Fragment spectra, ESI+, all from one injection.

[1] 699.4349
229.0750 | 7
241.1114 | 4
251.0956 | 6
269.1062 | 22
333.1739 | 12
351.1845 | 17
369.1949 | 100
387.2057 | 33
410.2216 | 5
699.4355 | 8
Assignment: Candidate ion formulas, none certain: C36H64N2O9P+ (score 0.12, explains 97%). Elutes at 6.4 min.

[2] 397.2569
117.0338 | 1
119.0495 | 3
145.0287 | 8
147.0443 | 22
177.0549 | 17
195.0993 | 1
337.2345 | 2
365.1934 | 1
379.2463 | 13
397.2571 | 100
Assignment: Candidate ion formulas, none certain: C20H38NaO6+ (score 0.79, explains 92%). If right, neutral C20H38O6, [M+Na]+. Assuming C20H38NaO6+: assigned ions: 379.2463 C20H36NaO5+, 337.2345 C18H34NaO4+, 195.0993 C9H16NaO3+, 147.0443 C9H7O2+, 119.0495 C8H7O+, 117.0338 C8H5O+. Neutral losses: H2O to 379.2463. Elutes at 6.4 min.

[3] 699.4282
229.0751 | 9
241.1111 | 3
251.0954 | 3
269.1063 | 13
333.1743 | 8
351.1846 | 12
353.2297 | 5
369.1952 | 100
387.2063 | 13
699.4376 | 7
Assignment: Candidate ion formulas, none certain: C42H56FN4O4+ (score 0.17, explains 100%). Elutes at 6.5 min.

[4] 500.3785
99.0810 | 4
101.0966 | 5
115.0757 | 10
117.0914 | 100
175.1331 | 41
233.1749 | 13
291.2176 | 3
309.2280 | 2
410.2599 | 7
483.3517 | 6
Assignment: [M+NH4]+ of C24H50O9, probably PPG (8), CC(O)COC(C)COC(C)COC(C)COC(C)COC(C)COC(C)COC(C)CO. Class: Organooxygen compounds. Elutes at 6.5 min.
Structure candidates for C24H50O9 [M+NH4]+, most likely first: PPG (8), CC(O)COC(C)COC(C)COC(C)COC(C)COC(C)COC(C)COC(C)CO: 0.77; OCCCOCCCOCCCOCCCOCCCOCCCOCCCOCCCO: 0.05; CC(O)COC(C)COC(C)COC(C)COCC(C)OCC(C)OCC(C)OCC(C)O: 0.04; something else: 0.14
Annotated peaks: 483.3517 C24H51O9+ loss of NH3; 233.1749 C12H25O4+; 175.1331 C9H19O3+; 117.0914 C6H13O2+; 115.0757 C6H11O2+; 101.0966 C6H13O+; 99.0810 C6H11O+

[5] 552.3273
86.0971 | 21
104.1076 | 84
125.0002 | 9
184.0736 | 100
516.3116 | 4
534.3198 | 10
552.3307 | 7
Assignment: A weak lead: LPC 18:2;O2, C26H50NO9P, [M+H]+. Elutes at 6.5 min.
Annotated peaks: 552.3307 C26H51NO9P+ precursor; 534.3198 C26H49NO8P+ loss of H2O; 184.0736 C5H15NO4P+; 125.0002 C2H6O4P+; 104.1076 C5H14NO+; 86.0971 C5H12N+

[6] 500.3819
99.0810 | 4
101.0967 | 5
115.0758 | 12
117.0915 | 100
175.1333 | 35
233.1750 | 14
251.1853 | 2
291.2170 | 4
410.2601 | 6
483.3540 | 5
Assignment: [M+NH4]+ of C24H50O9, probably PPG (8), CC(O)COC(C)COC(C)COC(C)COC(C)COC(C)COC(C)COC(C)CO. Class: Organooxygen compounds. Elutes at 6.5 min.
Structure candidates for C24H50O9 [M+NH4]+, most likely first: PPG (8), CC(O)COC(C)COC(C)COC(C)COC(C)COC(C)COC(C)COC(C)CO: 0.77; OCCCOCCCOCCCOCCCOCCCOCCCOCCCOCCCO: 0.05; CC(O)COC(C)COC(C)COC(C)COCC(C)OCC(C)OCC(C)OCC(C)O: 0.04; something else: 0.14
Annotated peaks: 483.3540 C24H51O9+ loss of NH3; 233.1750 C12H25O4+; 175.1333 C9H19O3+; 117.0915 C6H13O2+; 115.0758 C6H11O2+; 101.0967 C6H13O+; 99.0810 C6H11O+

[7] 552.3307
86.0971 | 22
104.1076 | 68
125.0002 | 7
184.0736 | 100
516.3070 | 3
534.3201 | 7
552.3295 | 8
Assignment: A weak lead: LPC 18:2;O2, C26H50NO9P, [M+H]+. Elutes at 6.6 min.
Annotated peaks: 552.3295 C26H51NO9P+ precursor; 534.3201 C26H49NO8P+ loss of H2O; 184.0736 C5H15NO4P+; 125.0002 C2H6O4P+; 104.1076 C5H14NO+; 86.0971 C5H12N+

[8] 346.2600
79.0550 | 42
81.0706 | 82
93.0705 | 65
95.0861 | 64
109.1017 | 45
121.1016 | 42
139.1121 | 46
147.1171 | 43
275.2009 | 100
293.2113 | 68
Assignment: A weak lead: FA 18:2;O3, C18H32O5, [M+NH4]+. Elutes at 6.6 min.
Annotated peaks: 293.2113 C18H29O3+ loss of 2 H2O + NH3; 275.2009 C18H27O2+ loss of H9NO3; 147.1171 C11H15+ loss of C7H21NO5; 139.1121 C9H15O+; 121.1016 C9H13+; 109.1017 C8H13+; 95.0861 C7H11+; 93.0705 C7H9+; 81.0706 C6H9+; 79.0550 C6H7+

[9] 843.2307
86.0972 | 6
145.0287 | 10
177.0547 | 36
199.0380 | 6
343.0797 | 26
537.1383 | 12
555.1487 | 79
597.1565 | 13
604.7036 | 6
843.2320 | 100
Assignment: [M+Na]+ of C38H44O20; a weak lead is COc1cc(C=CC(=O)OCC2OC(COC(C)=O)(OC3OC(COC(C)=O)C(O)C(O)C3OC(C)=O)C(OC(=O)C=Cc3ccc(O)c(OC)c3)C2O)ccc1O or something close to it. Class: Carboxylic acids and derivatives. Elutes at 6.6 min.
Structure candidates for C38H44O20 [M+Na]+, most likely first: Smiglaside C (Not validated), COc1cc(C=CC(=O)OCC2OC(CO)(OC3OC(COC(C)=O)C(OC(C)=O)C(O)C3OC(C)=O)C(OC(=O)C=Cc3ccc(O)c(OC)c3)C2O)ccc1O: 0.30; COc1cc(C=CC(=O)OCC2OC(COC(C)=O)(OC3OC(COC(C)=O)C(O)C(O)C3OC(C)=O)C(OC(=O)C=Cc3ccc(O)c(OC)c3)C2O)ccc1O: 0.20; something else: 0.50
Annotated peaks: 843.2320 C38H44NaO20+ precursor; 597.1565 C28H30NaO13+; 343.0797 C16H16NaO7+; 199.0380 C10H8NaO3+; 177.0547 C10H9O3+; 145.0287 C9H5O2+

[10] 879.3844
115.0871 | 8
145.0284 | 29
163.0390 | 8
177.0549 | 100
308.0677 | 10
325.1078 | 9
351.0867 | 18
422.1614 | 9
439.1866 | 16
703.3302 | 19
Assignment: Likely formula C48H54N4O12 ([M+H]+, ion C48H55N4O12+). Elutes at 6.6 min.
Annotated peaks: 439.1866 C24H27N2O6+; 422.1614 C24H24NO6+; 308.0677 C16H10N3O4+; 177.0549 C10H9O3+; 163.0390 C9H7O3+; 145.0284 C9H5O2+; 115.0871 C5H11N2O+

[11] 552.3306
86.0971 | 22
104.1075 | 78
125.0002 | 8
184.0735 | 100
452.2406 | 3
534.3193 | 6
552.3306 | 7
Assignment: A weak lead: LPC 18:2;O2, C26H50NO9P, [M+H]+. Elutes at 6.7 min.
Annotated peaks: 552.3306 C26H51NO9P+ precursor; 534.3193 C26H49NO8P+ loss of H2O; 184.0735 C5H15NO4P+; 125.0002 C2H6O4P+; 104.1075 C5H14NO+; 86.0971 C5H12N+

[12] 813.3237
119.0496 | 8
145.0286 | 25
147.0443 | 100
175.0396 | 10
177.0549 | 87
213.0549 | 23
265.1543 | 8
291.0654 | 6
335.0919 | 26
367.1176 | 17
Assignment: Best ion formula, uncertain: C44H49N2O13+. Another ion of the same compound would help confirm this. Elutes at 6.7 min.
Annotated peaks: 367.1176 C21H19O6+; 335.0919 C20H15O5+; 291.0654 C18H11O4+; 265.1543 C14H21N2O3+; 213.0549 C13H9O3+; 177.0549 C10H9O3+; 175.0396 C10H7O3+; 147.0443 C9H7O2+; 145.0286 C9H5O2+; 119.0496 C8H7O+

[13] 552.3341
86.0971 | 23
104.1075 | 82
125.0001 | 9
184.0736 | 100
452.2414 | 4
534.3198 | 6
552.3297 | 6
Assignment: A weak lead: LPC 18:2;O2, C26H50NO9P, [M+H]+. Elutes at 6.7 min.
Annotated peaks: 552.3297 C26H51NO9P+ precursor; 534.3198 C26H49NO8P+ loss of H2O; 184.0736 C5H15NO4P+; 125.0001 C2H6O4P+; 104.1075 C5H14NO+; 86.0971 C5H12N+

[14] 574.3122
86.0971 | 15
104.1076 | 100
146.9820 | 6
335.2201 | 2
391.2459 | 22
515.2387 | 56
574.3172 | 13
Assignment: A weak lead: LPC 18:2;O2, C26H50NO9P, [M+Na]+. Elutes at 6.8 min.
Annotated peaks: 574.3172 C26H50NNaO9P+ precursor; 515.2387 C23H41NaO9P+ loss of C3H9N; 391.2459 C21H36NaO5+ loss of C5H14NO4P; 146.9820 C2H5NaO4P+; 104.1076 C5H14NO+; 86.0971 C5H12N+

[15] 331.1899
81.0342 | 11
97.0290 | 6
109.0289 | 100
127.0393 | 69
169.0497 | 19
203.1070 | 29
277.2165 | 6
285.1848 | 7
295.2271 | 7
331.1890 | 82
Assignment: Likely formula C18H28O4 ([M+Na]+, ion C18H28NaO4+). Elutes at 6.8 min.
Annotated peaks: 331.1890 C18H28NaO4+ precursor; 203.1070 C13H15O2+ loss of C5H13NaO2; 169.0497 C8H9O4+ loss of C10H19Na; 127.0393 C6H7O3+; 109.0289 C6H5O2+; 97.0290 C5H5O2+; 81.0342 C5H5O+

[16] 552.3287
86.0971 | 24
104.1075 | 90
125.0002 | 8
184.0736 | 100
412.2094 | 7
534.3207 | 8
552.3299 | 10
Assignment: A weak lead: LPC 18:2;O2, C26H50NO9P, [M+H]+. Elutes at 6.9 min.
Annotated peaks: 552.3299 C26H51NO9P+ precursor; 534.3207 C26H49NO8P+ loss of H2O; 412.2094 C17H35NO8P+ loss of C9H16O; 184.0736 C5H15NO4P+; 125.0002 C2H6O4P+; 104.1075 C5H14NO+; 86.0971 C5H12N+

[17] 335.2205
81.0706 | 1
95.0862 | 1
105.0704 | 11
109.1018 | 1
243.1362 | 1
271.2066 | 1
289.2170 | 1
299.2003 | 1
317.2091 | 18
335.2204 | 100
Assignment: Candidate ion formulas, none certain: C18H32NaO4+ (score 0.11, explains 76%). Small ions: 105.0704 C8H9+, 95.0862 C7H11+. Elutes at 6.9 min.

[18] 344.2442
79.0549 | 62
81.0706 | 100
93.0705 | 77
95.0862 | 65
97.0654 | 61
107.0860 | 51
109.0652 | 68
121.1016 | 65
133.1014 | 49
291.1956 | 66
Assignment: A weak lead: FA 18:3;O3, C18H30O5, [M+NH4]+. Elutes at 6.9 min.
Annotated peaks: 291.1956 C18H27O3+ loss of 2 H2O + NH3; 133.1014 C10H13+; 121.1016 C9H13+; 109.0652 C7H9O+; 107.0860 C8H11+; 97.0654 C6H9O+; 95.0862 C7H11+; 93.0705 C7H9+; 81.0706 C6H9+; 79.0549 C6H7+

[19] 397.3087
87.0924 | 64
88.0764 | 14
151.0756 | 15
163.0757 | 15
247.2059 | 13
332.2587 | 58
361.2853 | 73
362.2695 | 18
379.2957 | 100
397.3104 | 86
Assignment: Best ion formula, uncertain: C22H41N2O4+. Elutes at 6.9 min.
Annotated peaks: 397.3104 C22H41N2O4+ precursor; 379.2957 C22H39N2O3+ loss of H2O; 362.2695 C22H36NO3+ loss of H2O + NH3; 361.2853 C22H37N2O2+ loss of 2 H2O; 332.2587 C21H34NO2+ loss of CH7NO2; 247.2059 C17H27O+ loss of C5H14N2O3; 163.0757 C10H11O2+; 151.0756 C9H11O2+; 88.0764 C4H10NO+; 87.0924 C4H11N2+

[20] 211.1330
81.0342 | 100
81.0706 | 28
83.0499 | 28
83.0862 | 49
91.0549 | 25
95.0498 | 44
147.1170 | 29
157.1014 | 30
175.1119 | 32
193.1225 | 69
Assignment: Neutral losses: H2O to 193.1225, 2 H2O to 175.1119, 3 H2O to 157.1014, CH2O2 + H2O to 147.1170. Small ions: 147.1170 C11H15+, 95.0498 C6H7O+, 91.0549 C7H7+, 83.0862 C6H11+, 83.0499 C5H7O+, 81.0706 C6H9+, 81.0342 C5H5O+. Elutes at 7.0 min.

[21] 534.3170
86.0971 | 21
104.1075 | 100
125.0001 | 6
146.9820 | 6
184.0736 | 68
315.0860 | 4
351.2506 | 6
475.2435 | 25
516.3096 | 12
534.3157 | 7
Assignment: Likely the lipid PC 18:2 (C26H48NO8P, [M+H]+). Elutes at 7.1 min.
Annotated peaks: 534.3157 C26H49NO8P+ precursor; 516.3096 C26H47NO7P+ loss of H2O; 184.0736 C5H15NO4P+; 125.0001 C2H6O4P+; 104.1075 C5H14NO+; 86.0971 C5H12N+

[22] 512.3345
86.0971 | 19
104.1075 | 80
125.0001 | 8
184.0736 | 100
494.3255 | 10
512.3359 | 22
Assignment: A weak lead: LPC 16:0;O, C24H50NO8P, [M+H]+. Elutes at 7.1 min.
Annotated peaks: 512.3359 C24H51NO8P+ precursor; 494.3255 C24H49NO7P+ loss of H2O; 184.0736 C5H15NO4P+; 125.0001 C2H6O4P+; 104.1075 C5H14NO+; 86.0971 C5H12N+

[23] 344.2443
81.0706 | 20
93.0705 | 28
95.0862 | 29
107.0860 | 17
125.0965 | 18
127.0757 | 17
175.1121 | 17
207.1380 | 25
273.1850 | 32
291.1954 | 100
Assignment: A weak lead: FA 18:3;O3, C18H30O5, [M+NH4]+. Elutes at 7.1 min.
Annotated peaks: 291.1954 C18H27O3+ loss of 2 H2O + NH3; 273.1850 C18H25O2+ loss of H9NO3; 175.1121 C12H15O+ loss of C6H19NO4; 127.0757 C7H11O2+; 125.0965 C8H13O+; 107.0860 C8H11+; 95.0862 C7H11+; 93.0705 C7H9+; 81.0706 C6H9+

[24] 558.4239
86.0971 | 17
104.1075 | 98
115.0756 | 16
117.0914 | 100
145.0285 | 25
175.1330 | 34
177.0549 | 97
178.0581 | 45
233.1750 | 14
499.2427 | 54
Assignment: Best ion formula, uncertain: C27H60NO10+. This scan alone may not settle the call. Elutes at 7.1 min.
Annotated peaks: 233.1750 C12H25O4+; 177.0549 C10H9O3+; 175.1330 C9H19O3+; 145.0285 C9H5O2+; 117.0914 C6H13O2+; 115.0756 C6H11O2+

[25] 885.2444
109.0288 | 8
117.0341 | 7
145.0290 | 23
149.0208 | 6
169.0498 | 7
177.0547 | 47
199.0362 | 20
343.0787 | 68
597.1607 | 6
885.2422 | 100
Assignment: [M+Na]+ of C40H46O21; a weak lead is COc1cc(C=CC(=O)OCC2OC(COC(C)=O)(OC3OC(COC(C)=O)C(O)C(OC(C)=O)C3OC(C)=O)C(OC(=O)C=Cc3ccc(O)c(OC)c3)C2O)ccc1O or something close to it. Class: Carboxylic acids and derivatives. Elutes at 7.1 min.
Structure candidates for C40H46O21 [M+Na]+, most likely first: COc1cc(C=CC(=O)OCC2OC(COC(C)=O)(OC3OC(COC(C)=O)C(OC(C)=O)C(O)C3OC(C)=O)C(OC(=O)C=Cc3ccc(O)c(OC)c3)C2O)ccc1O: 0.30; COc1cc(C=CC(=O)OCC2OC(COC(C)=O)(OC3OC(COC(C)=O)C(O)C(OC(C)=O)C3OC(C)=O)C(OC(=O)C=Cc3ccc(O)c(OC)c3)C2O)ccc1O: 0.19; COc1cc(C=CC(=O)OCC2OC(COC(C)=O)(OC3OC(COC(C)=O)C(OC(C)=O)C(OC(C)=O)C3O)C(OC(=O)C=Cc3ccc(O)c(OC)c3)C2O)ccc1O: 0.12; COc1cc(C=CC(=O)OCC2OC(CO)(OC3OC(COC(C)=O)C(OC(C)=O)C(OC(C)=O)C3OC(C)=O)C(OC(=O)C=Cc3ccc(O)c(OC)c3)C2O)ccc1O: 0.06; something else: 0.33
Annotated peaks: 885.2422 C40H46NaO21+ precursor; 343.0787 C16H16NaO7+; 199.0362 C10H8NaO3+; 177.0547 C10H9O3+; 169.0498 C8H9O4+; 149.0208 C6H6NaO3+; 145.0290 C9H5O2+; 117.0341 C8H5O+; 109.0288 C6H5O2+

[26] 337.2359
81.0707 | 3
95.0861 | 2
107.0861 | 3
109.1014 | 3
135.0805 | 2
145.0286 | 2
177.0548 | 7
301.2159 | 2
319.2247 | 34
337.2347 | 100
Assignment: Candidate ion formulas, none certain: C18H34NaO4+ (score 0.24, explains 92%). Neutral losses: H2O to 319.2247. Small ions: 109.1014 C8H13+, 107.0861 C8H11+, 95.0861 C7H11+, 81.0707 C6H9+. Elutes at 7.1 min.

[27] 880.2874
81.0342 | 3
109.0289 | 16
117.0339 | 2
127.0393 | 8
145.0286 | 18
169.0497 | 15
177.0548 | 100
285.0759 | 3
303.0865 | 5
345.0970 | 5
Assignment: [M+NH4]+ of C40H46O21; a weak lead is COc1cc(C=CC(=O)OCC2OC(COC(C)=O)(OC3OC(COC(C)=O)C(O)C(OC(C)=O)C3OC(C)=O)C(OC(=O)C=Cc3ccc(O)c(OC)c3)C2O)ccc1O or something close to it. Class: Carboxylic acids and derivatives. Elutes at 7.2 min.
Structure candidates for C40H46O21 [M+NH4]+, most likely first: COc1cc(C=CC(=O)OCC2OC(COC(C)=O)(OC3OC(COC(C)=O)C(OC(C)=O)C(O)C3OC(C)=O)C(OC(=O)C=Cc3ccc(O)c(OC)c3)C2O)ccc1O: 0.30; COc1cc(C=CC(=O)OCC2OC(COC(C)=O)(OC3OC(COC(C)=O)C(O)C(OC(C)=O)C3OC(C)=O)C(OC(=O)C=Cc3ccc(O)c(OC)c3)C2O)ccc1O: 0.19; COc1cc(C=CC(=O)OCC2OC(COC(C)=O)(OC3OC(COC(C)=O)C(OC(C)=O)C(OC(C)=O)C3O)C(OC(=O)C=Cc3ccc(O)c(OC)c3)C2O)ccc1O: 0.09; something else: 0.42
Annotated peaks: 345.0970 C18H17O7+; 303.0865 C16H15O6+; 177.0548 C10H9O3+; 169.0497 C8H9O4+; 145.0286 C9H5O2+; 127.0393 C6H7O3+; 109.0289 C6H5O2+

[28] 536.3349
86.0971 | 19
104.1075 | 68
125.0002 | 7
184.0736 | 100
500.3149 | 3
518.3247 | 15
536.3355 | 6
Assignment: A weak lead: LPC 18:2;O, C26H50NO8P, [M+H]+. Elutes at 7.2 min.
Annotated peaks: 536.3355 C26H51NO8P+ precursor; 518.3247 C26H49NO7P+ loss of H2O; 184.0736 C5H15NO4P+; 125.0002 C2H6O4P+; 104.1075 C5H14NO+; 86.0971 C5H12N+

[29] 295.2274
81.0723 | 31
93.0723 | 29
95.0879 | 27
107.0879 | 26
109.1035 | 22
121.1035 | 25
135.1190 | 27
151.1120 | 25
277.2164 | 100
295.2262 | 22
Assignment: Composition C18H31O3+; not identified further. This scan alone may not settle the call. Much of the strong signal is not assigned to this ion. Elutes at 7.2 min.

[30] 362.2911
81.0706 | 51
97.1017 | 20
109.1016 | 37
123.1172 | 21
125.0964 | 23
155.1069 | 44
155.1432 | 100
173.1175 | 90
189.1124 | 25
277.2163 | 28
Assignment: A weak lead: FA 19:1;O3, C19H36O5, [M+NH4]+. Elutes at 7.2 min.
Annotated peaks: 277.2163 C18H29O2+ loss of CH11NO3; 189.1124 C9H17O4+ loss of C10H23NO; 173.1175 C9H17O3+ loss of C10H23NO2; 155.1432 C10H19O+; 155.1069 C9H15O2+; 125.0964 C8H13O+; 123.1172 C9H15+; 109.1016 C8H13+; 97.1017 C7H13+; 81.0706 C6H9+

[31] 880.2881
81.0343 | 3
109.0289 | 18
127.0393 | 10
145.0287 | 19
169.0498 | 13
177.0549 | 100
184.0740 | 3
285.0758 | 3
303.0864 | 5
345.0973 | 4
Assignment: [M+NH4]+ of C40H46O21; a weak lead is COc1cc(C=CC(=O)OCC2OC(COC(C)=O)(OC3OC(COC(C)=O)C(O)C(OC(C)=O)C3OC(C)=O)C(OC(=O)C=Cc3ccc(O)c(OC)c3)C2O)ccc1O or something close to it. Class: Carboxylic acids and derivatives. Elutes at 7.2 min.
Structure candidates for C40H46O21 [M+NH4]+, most likely first: COc1cc(C=CC(=O)OCC2OC(COC(C)=O)(OC3OC(COC(C)=O)C(OC(C)=O)C(O)C3OC(C)=O)C(OC(=O)C=Cc3ccc(O)c(OC)c3)C2O)ccc1O: 0.30; COc1cc(C=CC(=O)OCC2OC(COC(C)=O)(OC3OC(COC(C)=O)C(O)C(OC(C)=O)C3OC(C)=O)C(OC(=O)C=Cc3ccc(O)c(OC)c3)C2O)ccc1O: 0.19; COc1cc(C=CC(=O)OCC2OC(COC(C)=O)(OC3OC(COC(C)=O)C(OC(C)=O)C(OC(C)=O)C3O)C(OC(=O)C=Cc3ccc(O)c(OC)c3)C2O)ccc1O: 0.09; something else: 0.42
Annotated peaks: 345.0973 C18H17O7+; 303.0864 C16H15O6+; 177.0549 C10H9O3+; 169.0498 C8H9O4+; 145.0287 C9H5O2+; 127.0393 C6H7O3+; 109.0289 C6H5O2+

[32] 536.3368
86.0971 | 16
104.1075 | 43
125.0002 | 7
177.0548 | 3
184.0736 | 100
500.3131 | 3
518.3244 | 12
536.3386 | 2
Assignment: A weak lead: LPC 18:2;O, C26H50NO8P, [M+H]+. Elutes at 7.4 min.
Annotated peaks: 536.3386 C26H51NO8P+ precursor; 518.3244 C26H49NO7P+ loss of H2O; 184.0736 C5H15NO4P+; 125.0002 C2H6O4P+; 104.1075 C5H14NO+; 86.0971 C5H12N+

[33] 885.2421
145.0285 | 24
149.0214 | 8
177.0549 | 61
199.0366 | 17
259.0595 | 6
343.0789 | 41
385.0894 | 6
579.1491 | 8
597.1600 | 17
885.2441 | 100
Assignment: [M+Na]+ of C40H46O21; a weak lead is COc1cc(C=CC(=O)OCC2OC(COC(C)=O)(OC3OC(COC(C)=O)C(O)C(OC(C)=O)C3OC(C)=O)C(OC(=O)C=Cc3ccc(O)c(OC)c3)C2O)ccc1O or something close to it. Class: Carboxylic acids and derivatives. Elutes at 7.4 min.
Structure candidates for C40H46O21 [M+Na]+, most likely first: COc1cc(C=CC(=O)OCC2OC(COC(C)=O)(OC3OC(COC(C)=O)C(OC(C)=O)C(O)C3OC(C)=O)C(OC(=O)C=Cc3ccc(O)c(OC)c3)C2O)ccc1O: 0.30; COc1cc(C=CC(=O)OCC2OC(COC(C)=O)(OC3OC(COC(C)=O)C(O)C(OC(C)=O)C3OC(C)=O)C(OC(=O)C=Cc3ccc(O)c(OC)c3)C2O)ccc1O: 0.19; COc1cc(C=CC(=O)OCC2OC(COC(C)=O)(OC3OC(COC(C)=O)C(OC(C)=O)C(OC(C)=O)C3O)C(OC(=O)C=Cc3ccc(O)c(OC)c3)C2O)ccc1O: 0.12; COc1cc(C=CC(=O)OCC2OC(CO)(OC3OC(COC(C)=O)C(OC(C)=O)C(OC(C)=O)C3OC(C)=O)C(OC(=O)C=Cc3ccc(O)c(OC)c3)C2O)ccc1O: 0.06; something else: 0.33
Annotated peaks: 885.2441 C40H46NaO21+ precursor; 385.0894 C18H18NaO8+; 343.0789 C16H16NaO7+; 199.0366 C10H8NaO3+; 177.0549 C10H9O3+; 149.0214 C6H6NaO3+; 145.0285 C9H5O2+

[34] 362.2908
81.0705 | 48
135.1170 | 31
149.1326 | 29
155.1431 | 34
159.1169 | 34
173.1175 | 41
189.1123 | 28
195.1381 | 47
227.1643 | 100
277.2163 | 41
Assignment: Composition C19H40NO5+; not identified further. Class: Fatty Acyls. Elutes at 7.4 min.
Annotated peaks: 277.2163 C18H29O2+ loss of CH11NO3; 195.1381 C12H19O2+ loss of C7H21NO3; 189.1123 C9H17O4+ loss of C10H23NO; 173.1175 C9H17O3+ loss of C10H23NO2; 159.1169 C12H15+; 155.1431 C10H19O+; 149.1326 C11H17+; 135.1170 C10H15+; 81.0705 C6H9+

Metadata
Organism or sample type: Mus musculus
Instrument: Q Exactive
Preparation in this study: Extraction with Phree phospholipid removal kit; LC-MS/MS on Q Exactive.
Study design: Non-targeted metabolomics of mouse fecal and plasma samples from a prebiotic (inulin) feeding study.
Treatment: inulin prebiotic
Extract: Phree phospholipid removal kit
Dataset: Plasma and Fecal Samples
Tags: metabolomics, plasma
